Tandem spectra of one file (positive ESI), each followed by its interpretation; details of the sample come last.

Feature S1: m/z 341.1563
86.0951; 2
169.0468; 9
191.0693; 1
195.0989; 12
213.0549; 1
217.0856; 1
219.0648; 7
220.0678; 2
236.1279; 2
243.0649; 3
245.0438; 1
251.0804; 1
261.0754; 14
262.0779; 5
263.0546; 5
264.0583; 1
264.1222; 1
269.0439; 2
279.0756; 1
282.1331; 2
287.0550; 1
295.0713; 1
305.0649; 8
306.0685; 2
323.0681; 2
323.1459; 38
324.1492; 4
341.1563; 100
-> Ion C15H26NaO7+, likely [M+Na]+ of C15H26O7; structure open. RT 213 s.
Peak formulas, by exact mass: m/z 341.1563 C15H26NaO7+ precursor; m/z 323.1459 C15H24NaO6+ (loss of H2O); m/z 195.0989 C9H16NaO3+ (loss of C6H10O4); m/z 169.0468 C6H10NaO4+ (loss of C9H16O3)

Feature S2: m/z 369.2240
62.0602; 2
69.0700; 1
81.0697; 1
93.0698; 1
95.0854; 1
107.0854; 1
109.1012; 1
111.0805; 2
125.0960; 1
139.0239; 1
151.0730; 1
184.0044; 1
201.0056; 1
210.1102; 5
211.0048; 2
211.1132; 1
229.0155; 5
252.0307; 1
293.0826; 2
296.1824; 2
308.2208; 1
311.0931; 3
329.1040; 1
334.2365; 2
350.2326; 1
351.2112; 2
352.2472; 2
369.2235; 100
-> By mass alone: 125.0960 C8H13O+, 111.0805 C7H11O+, 109.1012 C8H13+, 107.0854 C8H11+, 95.0854 C7H11+, 93.0698 C7H9+, 81.0697 C6H9+, 69.0700 C5H9+, 62.0602 C2H8NO+. No confident formula. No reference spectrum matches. RT 217 s.

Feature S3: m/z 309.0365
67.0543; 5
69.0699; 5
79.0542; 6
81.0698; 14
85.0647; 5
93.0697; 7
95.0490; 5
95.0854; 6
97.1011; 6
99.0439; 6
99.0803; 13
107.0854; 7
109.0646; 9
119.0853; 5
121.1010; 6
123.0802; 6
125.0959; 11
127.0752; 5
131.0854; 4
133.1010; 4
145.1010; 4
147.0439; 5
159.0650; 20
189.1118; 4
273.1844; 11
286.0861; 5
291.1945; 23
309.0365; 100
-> Composition C15H10NaO6+; not identified further. This ion alone may not settle the call. RT 227 s.

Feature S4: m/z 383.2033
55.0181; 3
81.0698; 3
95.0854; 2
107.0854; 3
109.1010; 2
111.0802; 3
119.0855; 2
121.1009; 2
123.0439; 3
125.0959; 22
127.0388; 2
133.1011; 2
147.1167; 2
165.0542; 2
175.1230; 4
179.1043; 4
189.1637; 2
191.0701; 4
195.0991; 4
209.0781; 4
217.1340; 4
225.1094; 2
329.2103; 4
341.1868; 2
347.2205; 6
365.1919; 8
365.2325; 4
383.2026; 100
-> Best ion formula, uncertain: C18H32NaO7+. RT 215 s.
Peak formulas, by exact mass: m/z 383.2026 C18H32NaO7+ precursor; m/z 365.1919 C18H30NaO6+ (loss of H2O); m/z 225.1094 C10H18NaO4+ (loss of C8H14O3); m/z 209.0781 C9H14NaO4+ (loss of C9H18O3); m/z 195.0991 C9H16NaO3+ (loss of C9H16O4); m/z 191.0701 C11H11O3+ (loss of C7H21NaO4); m/z 189.1637 C14H21+ (loss of C4H11NaO7); m/z 179.1043 C9H16NaO2+; m/z 165.0542 C9H9O3+; m/z 147.1167 C11H15+; m/z 133.1011 C10H13+; m/z 127.0388 C6H7O3+; m/z 125.0959 C8H13O+; m/z 123.0439 C7H7O2+; m/z 119.0855 C9H11+; m/z 111.0802 C7H11O+; m/z 109.1010 C8H13+; m/z 107.0854 C8H11+; m/z 95.0854 C7H11+; m/z 81.0698 C6H9+; m/z 55.0181 C3H3O+

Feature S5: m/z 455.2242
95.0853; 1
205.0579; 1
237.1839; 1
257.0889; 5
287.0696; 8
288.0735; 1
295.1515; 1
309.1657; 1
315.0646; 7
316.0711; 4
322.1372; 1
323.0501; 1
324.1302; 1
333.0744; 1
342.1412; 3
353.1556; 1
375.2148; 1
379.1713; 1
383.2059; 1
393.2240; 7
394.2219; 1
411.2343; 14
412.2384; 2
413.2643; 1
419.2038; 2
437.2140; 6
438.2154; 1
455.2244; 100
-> Best ion formula, uncertain: C21H36NaO9+. RT 222 s.

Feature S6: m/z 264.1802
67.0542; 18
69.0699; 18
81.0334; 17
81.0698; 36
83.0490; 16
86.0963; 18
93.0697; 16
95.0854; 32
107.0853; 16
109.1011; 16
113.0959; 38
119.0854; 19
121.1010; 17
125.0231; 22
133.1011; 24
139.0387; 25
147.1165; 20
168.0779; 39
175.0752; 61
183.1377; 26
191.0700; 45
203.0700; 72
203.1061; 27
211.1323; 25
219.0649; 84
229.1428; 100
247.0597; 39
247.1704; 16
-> Best ion formula, uncertain: C12H26NO5+. This ion alone may not settle the call. RT 218 s.
Peak formulas, by exact mass: m/z 229.1428 C12H21O4+ (loss of H2O + NH3); m/z 211.1323 C12H19O3+ (loss of 2 H2O + NH3); m/z 183.1377 C11H19O2+ (loss of CH7NO3); m/z 168.0779 C9H12O3+•; m/z 147.1165 C11H15+ (loss of CH11NO5); m/z 139.0387 C7H7O3+ (loss of C5H19NO2); m/z 133.1011 C10H13+ (loss of C2H13NO5); m/z 125.0231 C6H5O3+ (loss of C6H21NO2); m/z 119.0854 C9H11+ (loss of C3H15NO5); m/z 113.0959 C7H13O+ (loss of C5H13NO4); m/z 109.1011 C8H13+ (loss of C4H13NO5); m/z 107.0853 C8H11+ (loss of C4H15NO5); m/z 95.0854 C7H11+ (loss of C5H15NO5); m/z 93.0697 C7H9+ (loss of C5H17NO5); m/z 86.0963 C5H12N+ (loss of C7H14O5); m/z 83.0490 C5H7O+ (loss of C7H19NO4); m/z 81.0698 C6H9+ (loss of C6H17NO5); m/z 81.0334 C5H5O+ (loss of C7H21NO4); m/z 69.0699 C5H9+ (loss of C7H17NO5); m/z 67.0542 C5H7+ (loss of C7H19NO5)

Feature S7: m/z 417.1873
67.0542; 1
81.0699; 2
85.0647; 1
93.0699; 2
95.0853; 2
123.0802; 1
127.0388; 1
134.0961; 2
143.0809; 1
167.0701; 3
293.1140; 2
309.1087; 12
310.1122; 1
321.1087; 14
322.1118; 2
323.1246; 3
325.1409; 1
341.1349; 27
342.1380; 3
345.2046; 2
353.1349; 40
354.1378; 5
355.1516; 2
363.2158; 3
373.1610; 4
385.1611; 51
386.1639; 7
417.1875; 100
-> Best ion formula, uncertain: C21H30NaO7+. RT 218 s.
Peak formulas, by exact mass: m/z 417.1875 C21H30NaO7+ precursor; m/z 385.1611 C20H26NaO6+ (loss of CH4O); m/z 373.1610 C19H26NaO6+ (loss of C2H4O); m/z 355.1516 C19H24NaO5+ (loss of C2H6O2); m/z 341.1349 C18H22NaO5+ (loss of C3H8O2); m/z 167.0701 C9H11O3+; m/z 81.0699 C6H9+

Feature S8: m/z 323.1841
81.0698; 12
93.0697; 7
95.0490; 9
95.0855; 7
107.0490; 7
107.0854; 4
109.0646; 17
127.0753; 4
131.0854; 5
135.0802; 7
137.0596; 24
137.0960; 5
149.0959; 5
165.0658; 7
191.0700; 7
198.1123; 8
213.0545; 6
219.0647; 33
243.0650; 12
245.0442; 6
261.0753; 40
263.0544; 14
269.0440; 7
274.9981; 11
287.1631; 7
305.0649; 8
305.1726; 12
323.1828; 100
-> Neutral losses: H2O to 305.1726, 2 H2O to 287.1631. By mass alone: 149.0959 C10H13O+, 137.0960 C9H13O+, 137.0596 C8H9O2+, 135.0802 C9H11O+, 131.0854 C10H11+, 127.0753 C7H11O2+, 109.0646 C7H9O+, 107.0854 C8H11+, 107.0490 C7H7O+, 95.0855 C7H11+, 95.0490 C6H7O+, 93.0697 C7H9+, 81.0698 C6H9+. No confident formula. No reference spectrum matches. RT 219 s.

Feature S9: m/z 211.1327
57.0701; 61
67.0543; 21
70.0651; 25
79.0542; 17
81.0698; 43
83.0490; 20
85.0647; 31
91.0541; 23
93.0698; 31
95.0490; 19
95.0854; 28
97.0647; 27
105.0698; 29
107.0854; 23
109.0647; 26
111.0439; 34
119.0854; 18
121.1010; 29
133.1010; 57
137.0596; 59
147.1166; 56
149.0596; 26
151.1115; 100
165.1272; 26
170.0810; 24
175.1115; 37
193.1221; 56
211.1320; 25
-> Neutral losses: H2O to 193.1221, 2 H2O to 175.1115, C2H4O2 to 151.1115, CH2O2 + H2O to 147.1166. By mass alone: 165.1272 C11H17O+, 151.1115 C10H15O+, 147.1166 C11H15+, 137.0596 C8H9O2+, 133.1010 C10H13+, 119.0854 C9H11+, 111.0439 C6H7O2+, 109.0647 C7H9O+, 107.0854 C8H11+, 105.0698 C8H9+, 97.0647 C6H9O+, 95.0854 C7H11+, 95.0490 C6H7O+, 93.0698 C7H9+, 91.0541 C7H7+, 85.0647 C5H9O+, 83.0490 C5H7O+, 81.0698 C6H9+, 79.0542 C6H7+, 67.0543 C5H7+, 57.0701 C4H9+. Commonly read as 91.0541 (benzyl or tropylium), though other structures fit. No confident formula. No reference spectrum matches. RT 217 s.

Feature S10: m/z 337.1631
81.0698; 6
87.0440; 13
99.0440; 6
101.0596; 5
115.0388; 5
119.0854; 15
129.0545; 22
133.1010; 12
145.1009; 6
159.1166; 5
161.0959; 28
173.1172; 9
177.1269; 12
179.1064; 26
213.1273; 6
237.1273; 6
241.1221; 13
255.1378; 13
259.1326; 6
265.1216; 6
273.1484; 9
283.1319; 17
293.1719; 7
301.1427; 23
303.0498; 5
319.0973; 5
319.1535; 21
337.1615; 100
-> Neutral losses: H2O to 319.1535, 2 H2O to 301.1427, 3 H2O to 283.1319, CH2O2 + H2O to 273.1484. Ranked ion formulas (unconfirmed): C18H25O6+ (96% of fragment height). If right, neutral C18H24O6, [M+H]+. If C18H25O6+: peaks explained: 319.1535 C18H23O5+, 301.1427 C18H21O4+, 283.1319 C18H19O3+, 273.1484 C17H21O3+, 265.1216 C18H17O2+, 259.1326 C16H19O3+, 255.1378 C17H19O2+, 241.1221 C16H17O2+, 237.1273 C17H17O+, 213.1273 C15H17O+, 179.1064 C11H15O2+, 177.1269 C12H17O+, 173.1172 C9H17O3+, 161.0959 C11H13O+, 159.1166 C12H15+, 145.1009 C11H13+, 133.1010 C10H13+, 129.0545 C6H9O3+, 119.0854 C9H11+, 115.0388 C5H7O3+, 101.0596 C5H9O2+, 99.0440 C5H7O2+, 87.0440 C4H7O2+, 81.0698 C6H9+. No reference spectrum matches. RT 216 s.

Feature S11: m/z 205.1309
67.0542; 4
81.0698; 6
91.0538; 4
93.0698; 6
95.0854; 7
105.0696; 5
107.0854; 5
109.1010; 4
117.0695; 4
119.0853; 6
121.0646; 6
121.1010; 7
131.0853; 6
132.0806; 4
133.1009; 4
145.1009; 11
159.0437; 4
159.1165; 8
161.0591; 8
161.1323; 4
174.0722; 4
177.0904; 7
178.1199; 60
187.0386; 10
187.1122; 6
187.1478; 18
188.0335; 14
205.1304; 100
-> Best ion formula, uncertain: C10H18N2NaO+. This scan alone may not settle the call. RT 212 s.
Peak formulas, by exact mass: m/z 205.1304 C10H18N2NaO+ precursor; m/z 178.1199 C9H17NNaO+ (loss of HCN); m/z 133.1009 C10H13+ (loss of H5N2NaO); m/z 132.0806 C9H10N+ (loss of CH8NNaO); m/z 131.0853 C10H11+ (loss of H7N2NaO); m/z 121.0646 C8H9O+ (loss of C2H9N2Na); m/z 119.0853 C9H11+ (loss of CH7N2NaO); m/z 117.0695 C9H9+ (loss of CH9N2NaO); m/z 109.1010 C8H13+ (loss of C2H5N2NaO); m/z 107.0854 C8H11+ (loss of C2H7N2NaO); m/z 105.0696 C8H9+ (loss of C2H9N2NaO); m/z 95.0854 C7H11+ (loss of C3H7N2NaO); m/z 93.0698 C7H9+ (loss of C3H9N2NaO); m/z 91.0538 C7H7+ (loss of C3H11N2NaO); m/z 81.0698 C6H9+ (loss of C4H9N2NaO); m/z 67.0542 C5H7+ (loss of C5H11N2NaO)

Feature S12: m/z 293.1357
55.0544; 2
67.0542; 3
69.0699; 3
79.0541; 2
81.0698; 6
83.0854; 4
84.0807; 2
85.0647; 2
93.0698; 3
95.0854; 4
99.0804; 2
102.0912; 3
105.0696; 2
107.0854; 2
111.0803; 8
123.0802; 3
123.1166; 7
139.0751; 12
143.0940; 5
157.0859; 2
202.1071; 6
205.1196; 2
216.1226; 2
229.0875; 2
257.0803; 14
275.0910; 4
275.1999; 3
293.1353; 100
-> By mass alone: 157.0859 C8H13O3+, 139.0751 C8H11O2+, 123.1166 C9H15+, 123.0802 C8H11O+, 111.0803 C7H11O+, 107.0854 C8H11+, 105.0696 C8H9+, 102.0912 C5H12NO+, 99.0804 C6H11O+, 95.0854 C7H11+, 93.0698 C7H9+, 85.0647 C5H9O+, 84.0807 C5H10N+, 83.0854 C6H11+, 81.0698 C6H9+, 79.0541 C6H7+, 69.0699 C5H9+, 67.0542 C5H7+, 55.0544 C4H7+. No confident formula. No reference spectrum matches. RT 213 s.

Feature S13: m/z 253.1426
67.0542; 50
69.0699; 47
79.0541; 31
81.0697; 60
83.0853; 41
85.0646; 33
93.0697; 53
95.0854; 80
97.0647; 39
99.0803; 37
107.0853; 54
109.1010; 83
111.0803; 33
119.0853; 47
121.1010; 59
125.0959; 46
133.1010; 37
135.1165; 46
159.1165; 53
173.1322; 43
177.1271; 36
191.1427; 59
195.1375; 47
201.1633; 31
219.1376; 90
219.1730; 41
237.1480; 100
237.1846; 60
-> Best ion formula, uncertain: C14H21O4+. RT 219 s.
Peak formulas, by exact mass: m/z 195.1375 C12H19O2+ (loss of C2H2O2); m/z 191.1427 C13H19O+ (loss of CH2O3); m/z 177.1271 C12H17O+ (loss of C2H4O3); m/z 173.1322 C13H17+ (loss of CH4O4); m/z 159.1165 C12H15+ (loss of C2H6O4); m/z 135.1165 C10H15+ (loss of C4H6O4); m/z 133.1010 C10H13+ (loss of C4H8O4); m/z 125.0959 C8H13O+ (loss of C6H8O3); m/z 119.0853 C9H11+ (loss of C5H10O4); m/z 111.0803 C7H11O+ (loss of C7H10O3); m/z 109.1010 C8H13+ (loss of C6H8O4); m/z 107.0853 C8H11+ (loss of C6H10O4); m/z 99.0803 C6H11O+ (loss of C8H10O3); m/z 97.0647 C6H9O+ (loss of C8H12O3); m/z 95.0854 C7H11+ (loss of C7H10O4); m/z 93.0697 C7H9+ (loss of C7H12O4); m/z 85.0646 C5H9O+ (loss of C9H12O3); m/z 83.0853 C6H11+ (loss of C8H10O4); m/z 81.0697 C6H9+ (loss of C8H12O4); m/z 79.0541 C6H7+ (loss of C8H14O4); m/z 69.0699 C5H9+ (loss of C9H12O4); m/z 67.0542 C5H7+ (loss of C9H14O4)

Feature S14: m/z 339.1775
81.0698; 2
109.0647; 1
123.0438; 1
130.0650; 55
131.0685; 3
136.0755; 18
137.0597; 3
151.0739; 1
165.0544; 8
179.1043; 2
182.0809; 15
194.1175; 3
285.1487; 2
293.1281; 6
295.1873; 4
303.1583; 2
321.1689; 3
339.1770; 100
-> By mass alone: 136.0755 C8H10NO+, 130.0650 C9H8N+. Commonly read as 136.0755 (tyrosine immonium), 130.0650 (indole methylene), though other structures fit. No confident formula. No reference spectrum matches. RT 227 s.

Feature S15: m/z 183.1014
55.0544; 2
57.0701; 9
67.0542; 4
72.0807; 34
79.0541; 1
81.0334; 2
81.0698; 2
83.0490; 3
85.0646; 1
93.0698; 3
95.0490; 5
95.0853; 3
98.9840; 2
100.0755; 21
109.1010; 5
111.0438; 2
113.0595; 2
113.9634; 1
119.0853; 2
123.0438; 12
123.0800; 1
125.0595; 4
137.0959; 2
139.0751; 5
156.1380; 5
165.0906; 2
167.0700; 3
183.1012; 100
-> Composition C10H15O3+; not identified further. RT 215 s.

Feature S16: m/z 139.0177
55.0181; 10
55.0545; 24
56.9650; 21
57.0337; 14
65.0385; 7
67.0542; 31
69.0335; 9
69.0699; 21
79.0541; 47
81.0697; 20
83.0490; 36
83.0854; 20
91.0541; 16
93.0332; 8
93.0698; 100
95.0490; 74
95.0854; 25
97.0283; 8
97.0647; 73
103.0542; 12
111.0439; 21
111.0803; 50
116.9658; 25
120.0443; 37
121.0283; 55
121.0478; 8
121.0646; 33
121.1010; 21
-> By mass alone: 65.0385 C5H5+, 57.0337 C3H5O+, 55.0545 C4H7+. No confident formula. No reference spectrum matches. RT 218 s.

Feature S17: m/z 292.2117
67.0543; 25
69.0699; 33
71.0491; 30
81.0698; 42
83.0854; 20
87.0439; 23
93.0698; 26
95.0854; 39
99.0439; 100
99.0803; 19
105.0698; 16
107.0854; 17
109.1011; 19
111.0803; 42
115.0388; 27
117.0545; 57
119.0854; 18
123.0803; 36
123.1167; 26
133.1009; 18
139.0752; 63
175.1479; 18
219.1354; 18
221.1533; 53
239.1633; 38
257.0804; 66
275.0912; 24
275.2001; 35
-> A weak lead: FA 14:1;O3, C14H26O5, [M+NH4]+. RT 216 s.
Peak formulas, by exact mass: m/z 239.1633 C14H23O3+ (loss of 2 H2O + NH3); m/z 221.1533 C14H21O2+ (loss of H9NO3); m/z 175.1479 C13H19+ (loss of CH11NO5); m/z 139.0752 C8H11O2+ (loss of C6H19NO3); m/z 133.1009 C10H13+ (loss of C4H17NO5); m/z 123.1167 C9H15+ (loss of C5H15NO5); m/z 123.0803 C8H11O+ (loss of C6H19NO4); m/z 119.0854 C9H11+ (loss of C5H19NO5); m/z 117.0545 C5H9O3+ (loss of C9H21NO2); m/z 115.0388 C5H7O3+ (loss of C9H23NO2); m/z 111.0803 C7H11O+ (loss of C7H19NO4); m/z 109.1011 C8H13+ (loss of C6H17NO5); m/z 107.0854 C8H11+ (loss of C6H19NO5); m/z 105.0698 C8H9+ (loss of C6H21NO5); m/z 99.0803 C6H11O+ (loss of C8H19NO4); m/z 99.0439 C5H7O2+ (loss of C9H23NO3); m/z 95.0854 C7H11+ (loss of C7H19NO5); m/z 93.0698 C7H9+ (loss of C7H21NO5); m/z 87.0439 C4H7O2+; m/z 83.0854 C6H11+; m/z 81.0698 C6H9+; m/z 71.0491 C4H7O+; m/z 69.0699 C5H9+; m/z 67.0543 C5H7+

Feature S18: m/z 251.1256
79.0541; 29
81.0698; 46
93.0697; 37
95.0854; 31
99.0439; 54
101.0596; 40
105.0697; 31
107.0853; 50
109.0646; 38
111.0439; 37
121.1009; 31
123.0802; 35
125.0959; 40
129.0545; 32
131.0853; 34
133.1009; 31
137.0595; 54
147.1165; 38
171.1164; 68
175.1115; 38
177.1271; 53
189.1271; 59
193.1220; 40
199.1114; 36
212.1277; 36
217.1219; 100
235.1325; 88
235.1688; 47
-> Best ion formula, uncertain: C12H20NaO4+. This ion alone may not settle the call. RT 214 s.
Peak formulas, by exact mass: m/z 193.1220 C12H17O2+ (loss of H3NaO2); m/z 177.1271 C12H17O+ (loss of H3NaO3); m/z 175.1115 C12H15O+ (loss of H5NaO3); m/z 147.1165 C11H15+ (loss of CH5NaO4); m/z 137.0595 C8H9O2+ (loss of C4H11NaO2); m/z 133.1009 C10H13+ (loss of C2H7NaO4); m/z 131.0853 C10H11+ (loss of C2H9NaO4); m/z 129.0545 C6H9O3+ (loss of C6H11NaO); m/z 125.0959 C8H13O+ (loss of C4H7NaO3); m/z 123.0802 C8H11O+ (loss of C4H9NaO3); m/z 111.0439 C6H7O2+ (loss of C6H13NaO2); m/z 109.0646 C7H9O+ (loss of C5H11NaO3); m/z 107.0853 C8H11+ (loss of C4H9NaO4); m/z 105.0697 C8H9+ (loss of C4H11NaO4); m/z 101.0596 C5H9O2+ (loss of C7H11NaO2); m/z 99.0439 C5H7O2+ (loss of C7H13NaO2); m/z 95.0854 C7H11+ (loss of C5H9NaO4); m/z 93.0697 C7H9+ (loss of C5H11NaO4); m/z 81.0698 C6H9+ (loss of C6H11NaO4); m/z 79.0541 C6H7+ (loss of C6H13NaO4)

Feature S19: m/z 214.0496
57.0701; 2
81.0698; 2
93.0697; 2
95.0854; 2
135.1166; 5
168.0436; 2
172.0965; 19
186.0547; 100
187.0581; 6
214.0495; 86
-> Ion C12H8NO3+, likely [M+H]+ of C12H7NO3; structure open. RT 225 s.
Structure candidates for C12H7NO3 [M+H]+, most likely first: Resorufin, O=c1ccc2nc3ccc(O)cc3oc-2c1 (0.32); other (0.68)
Peak formulas, by exact mass: m/z 214.0495 C12H8NO3+ precursor; m/z 186.0547 C11H8NO2+ (loss of CO)

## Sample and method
Organism: Alternaria
MS platform: Q Exactive
Material: fungal culture extract
Time: 3 weeks
Extract: ethyl acetate
Method: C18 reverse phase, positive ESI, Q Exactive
Data set: Chemical and Genetic Fungal Diversity
Accession: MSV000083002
